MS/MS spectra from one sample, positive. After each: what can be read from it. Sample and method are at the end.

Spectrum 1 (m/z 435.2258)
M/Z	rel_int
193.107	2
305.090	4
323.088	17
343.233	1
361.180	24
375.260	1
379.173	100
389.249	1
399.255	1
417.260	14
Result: Formula candidates: C26H31N2O4+ (score 0.10, explains 39%). RT = 1219 s

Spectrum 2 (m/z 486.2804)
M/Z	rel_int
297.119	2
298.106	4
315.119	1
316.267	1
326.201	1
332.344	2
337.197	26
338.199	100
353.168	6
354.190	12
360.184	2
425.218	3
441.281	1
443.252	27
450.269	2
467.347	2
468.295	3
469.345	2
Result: Tentative composition C28H40NO6+. A better scan would help confirm this. RT = 1228 s

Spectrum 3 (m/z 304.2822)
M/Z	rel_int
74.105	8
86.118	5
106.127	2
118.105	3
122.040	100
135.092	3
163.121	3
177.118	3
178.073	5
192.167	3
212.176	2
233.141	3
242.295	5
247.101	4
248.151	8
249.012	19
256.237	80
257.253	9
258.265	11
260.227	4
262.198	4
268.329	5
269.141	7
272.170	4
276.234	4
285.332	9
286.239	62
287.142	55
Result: Tentative composition C17H38NO3+. A better scan would help confirm this. Some main peaks are unassigned, so the spectrum may be mixed. RT = 1230 s

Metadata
Organism: Homo sapiens
Instrument: LTQ Orbitrap Velos
Study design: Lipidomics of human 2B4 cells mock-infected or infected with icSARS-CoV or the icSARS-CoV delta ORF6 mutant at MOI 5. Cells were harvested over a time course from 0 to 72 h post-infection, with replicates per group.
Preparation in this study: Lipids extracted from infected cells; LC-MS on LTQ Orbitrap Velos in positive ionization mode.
Material: cells
Time: 60 h post-infection
Method: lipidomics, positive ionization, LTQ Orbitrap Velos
Treatment: icSARS-CoV delta ORF6 mutant infection
Dose: MOI 5
Strain: 2B4
Dataset: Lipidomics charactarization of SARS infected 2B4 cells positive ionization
Keywords: proteomics
